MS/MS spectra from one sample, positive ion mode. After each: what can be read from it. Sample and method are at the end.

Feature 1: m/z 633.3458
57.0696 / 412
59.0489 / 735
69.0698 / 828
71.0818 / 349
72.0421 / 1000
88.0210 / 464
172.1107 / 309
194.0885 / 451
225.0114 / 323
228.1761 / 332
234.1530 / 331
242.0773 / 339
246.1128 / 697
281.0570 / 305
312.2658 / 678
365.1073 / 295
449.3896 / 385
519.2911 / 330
Composition C40H51NaO3P+; not identified further. This ion alone may not settle the call. tR 3.2 min.

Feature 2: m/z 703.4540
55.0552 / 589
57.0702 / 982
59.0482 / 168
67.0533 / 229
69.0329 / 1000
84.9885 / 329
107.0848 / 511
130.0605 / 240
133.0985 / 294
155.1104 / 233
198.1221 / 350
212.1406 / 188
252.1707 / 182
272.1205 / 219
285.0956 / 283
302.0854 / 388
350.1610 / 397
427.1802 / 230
Low-mass fragments fit 59.0482 C3H7O+, 57.0702 C4H9+, 55.0552 C4H7+. tR 3.3 min.

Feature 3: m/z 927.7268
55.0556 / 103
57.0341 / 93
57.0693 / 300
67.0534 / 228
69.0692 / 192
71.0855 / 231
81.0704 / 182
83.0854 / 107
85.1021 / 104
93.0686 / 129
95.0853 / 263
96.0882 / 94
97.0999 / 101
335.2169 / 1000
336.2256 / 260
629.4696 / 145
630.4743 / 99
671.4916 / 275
Ion formula probably C55H100NaO9+. tR 3.3 min.
Peaks:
  335.2169 C18H32NaO4+
  97.0999 C7H13+
  95.0853 C7H11+
  85.1021 C6H13+
  83.0854 C6H11+
  81.0704 C6H9+
  71.0855 C5H11+
  69.0692 C5H9+
  67.0534 C5H7+
  57.0693 C4H9+
  57.0341 C3H5O+
  55.0556 C4H7+

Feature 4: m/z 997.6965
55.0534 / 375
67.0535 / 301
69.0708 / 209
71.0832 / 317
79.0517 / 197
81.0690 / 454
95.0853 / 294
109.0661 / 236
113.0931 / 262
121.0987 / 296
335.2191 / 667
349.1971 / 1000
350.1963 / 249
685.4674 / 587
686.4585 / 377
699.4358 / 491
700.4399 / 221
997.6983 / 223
Ion formula probably C57H98NaO12+. A better scan would help confirm this. tR 3.3 min.
Peaks:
  997.6983 precursor
  109.0661 C7H9O+
  95.0853 C7H11+
  81.0690 C6H9+
  69.0708 C5H9+
  67.0535 C5H7+
  55.0534 C4H7+

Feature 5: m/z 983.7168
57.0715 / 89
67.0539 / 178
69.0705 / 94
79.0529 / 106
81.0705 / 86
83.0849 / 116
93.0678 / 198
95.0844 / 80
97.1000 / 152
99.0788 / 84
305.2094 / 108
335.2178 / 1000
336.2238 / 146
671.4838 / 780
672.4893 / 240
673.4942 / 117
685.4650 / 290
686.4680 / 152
Ion C57H100NaO11+, likely [M+Na]+ of C57H100O11; structure open. Likely class: Glycerolipids. tR 3.5 min.
Peaks:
  99.0788 C6H11O+
  97.1000 C7H13+
  83.0849 C6H11+
  81.0705 C6H9+
  69.0705 C5H9+
  67.0539 C5H7+

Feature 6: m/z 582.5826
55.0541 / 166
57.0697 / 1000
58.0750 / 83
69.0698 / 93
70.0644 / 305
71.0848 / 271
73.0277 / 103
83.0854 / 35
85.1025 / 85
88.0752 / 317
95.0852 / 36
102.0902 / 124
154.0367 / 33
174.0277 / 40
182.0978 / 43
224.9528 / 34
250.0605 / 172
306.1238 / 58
Low-mass fragments fit 88.0752 C4H10NO+, 85.1025 C6H13+, 73.0277 C3H5O2+, 71.0848 C5H11+, 70.0644 C4H8N+, 69.0698 C5H9+, 57.0697 C4H9+, 55.0541 C4H7+. Commonly read as 70.0644 (proline immonium), though other structures fit. Candidate ion formulas, none certain: C37H76NO3+, score 0.43. tR 3.5 min.

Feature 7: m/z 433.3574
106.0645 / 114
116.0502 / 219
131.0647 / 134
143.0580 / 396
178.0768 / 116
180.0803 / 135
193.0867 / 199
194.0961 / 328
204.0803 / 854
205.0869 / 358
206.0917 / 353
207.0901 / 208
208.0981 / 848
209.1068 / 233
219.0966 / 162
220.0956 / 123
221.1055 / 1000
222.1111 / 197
Ion C30H45N2+, likely [M+H]+ of C30H44N2; structure open. tR 3.5 min.
Peaks:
  221.1055 C15H13N2+
  209.1068 C14H13N2+
  207.0901 C14H11N2+
  204.0803 C15H10N+
  194.0961 C14H12N+
  180.0803 C13H10N+
  116.0502 C8H6N+
  106.0645 C7H8N+

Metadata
Source: Antarctic bacteria
MS platform: Agilent QTOF
Study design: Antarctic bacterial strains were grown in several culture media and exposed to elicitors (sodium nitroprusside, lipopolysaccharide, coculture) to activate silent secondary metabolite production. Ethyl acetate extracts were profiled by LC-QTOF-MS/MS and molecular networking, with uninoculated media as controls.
Medium: ISP4
Dataset: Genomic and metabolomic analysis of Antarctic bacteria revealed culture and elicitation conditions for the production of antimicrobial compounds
Keywords: Metabolome, Antarctic, Bacteria
